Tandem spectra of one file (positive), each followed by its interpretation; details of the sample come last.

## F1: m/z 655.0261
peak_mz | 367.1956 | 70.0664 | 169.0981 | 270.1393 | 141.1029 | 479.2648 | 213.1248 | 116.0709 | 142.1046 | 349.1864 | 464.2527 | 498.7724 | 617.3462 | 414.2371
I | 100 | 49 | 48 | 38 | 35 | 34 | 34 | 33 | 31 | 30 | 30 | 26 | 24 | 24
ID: By mass alone: 169.0981 C8H13N2O2+, 141.1029 C7H13N2O+, 116.0709 C5H10NO2+. Observed at 204 s.

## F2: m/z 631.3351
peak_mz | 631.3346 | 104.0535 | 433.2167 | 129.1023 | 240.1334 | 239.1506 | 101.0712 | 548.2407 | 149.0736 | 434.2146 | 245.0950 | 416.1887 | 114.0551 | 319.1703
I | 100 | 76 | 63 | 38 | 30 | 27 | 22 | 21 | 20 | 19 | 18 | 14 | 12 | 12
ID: By mass alone: 129.1023 C6H13N2O+, 114.0551 C5H8NO2+, 101.0712 C4H9N2O+. Observed at 258 s.

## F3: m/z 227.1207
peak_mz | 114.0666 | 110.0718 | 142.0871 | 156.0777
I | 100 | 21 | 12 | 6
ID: Possibly a dimer of the ion at 114.0666. Observed at 17 s.

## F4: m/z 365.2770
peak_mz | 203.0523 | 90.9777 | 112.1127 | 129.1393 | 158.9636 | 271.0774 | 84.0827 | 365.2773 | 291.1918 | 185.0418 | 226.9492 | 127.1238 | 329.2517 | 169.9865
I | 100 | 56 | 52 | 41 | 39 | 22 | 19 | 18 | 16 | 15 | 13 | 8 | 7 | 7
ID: By mass alone: 129.1393 C7H17N2+, 127.1238 C7H15N2+, 112.1127 C7H14N+. Observed at 13 s.

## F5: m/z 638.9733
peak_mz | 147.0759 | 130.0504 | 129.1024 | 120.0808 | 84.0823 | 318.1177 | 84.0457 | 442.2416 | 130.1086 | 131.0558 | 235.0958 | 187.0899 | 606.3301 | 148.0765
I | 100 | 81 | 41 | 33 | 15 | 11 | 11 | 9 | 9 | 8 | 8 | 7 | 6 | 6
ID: By mass alone: 130.0504 C5H8NO3+, 129.1024 C6H13N2O+, 120.0808 C8H10N+. Commonly read as 120.0808 (phenylalanine immonium), though other structures fit. Observed at 296 s.

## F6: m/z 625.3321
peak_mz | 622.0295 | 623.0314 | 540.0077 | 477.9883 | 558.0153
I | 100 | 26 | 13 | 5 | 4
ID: Best ion formula, uncertain: C30H46N6NaO7+. Another ion of the same compound would help confirm this. Some main peaks are unassigned, so the spectrum may be mixed. Observed at 259 s.

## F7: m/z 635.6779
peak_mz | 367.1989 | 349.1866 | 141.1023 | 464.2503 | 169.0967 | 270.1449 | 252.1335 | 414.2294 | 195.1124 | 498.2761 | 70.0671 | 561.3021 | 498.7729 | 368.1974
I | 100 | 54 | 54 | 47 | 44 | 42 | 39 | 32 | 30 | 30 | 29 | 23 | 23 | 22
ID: Not annotated. Observed at 211 s.

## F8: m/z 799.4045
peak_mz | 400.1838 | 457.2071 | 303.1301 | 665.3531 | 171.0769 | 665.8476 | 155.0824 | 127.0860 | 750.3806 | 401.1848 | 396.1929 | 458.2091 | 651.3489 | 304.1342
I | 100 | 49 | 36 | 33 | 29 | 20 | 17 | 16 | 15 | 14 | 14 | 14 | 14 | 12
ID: By mass alone: 171.0769 C7H11N2O3+, 155.0824 C7H11N2O2+. Observed at 229 s.

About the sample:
Source given for the study: food metagenome
Acquired on: maXis
Extract: ethanol-water (19:1)
Setting: solid material, frozen
Material: Ham_smoked_or_cured_canned_NS_as_to_fat_eaten
Method: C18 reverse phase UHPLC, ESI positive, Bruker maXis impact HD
Project: GFOP - Food - Beverage - Data set 1
Tags: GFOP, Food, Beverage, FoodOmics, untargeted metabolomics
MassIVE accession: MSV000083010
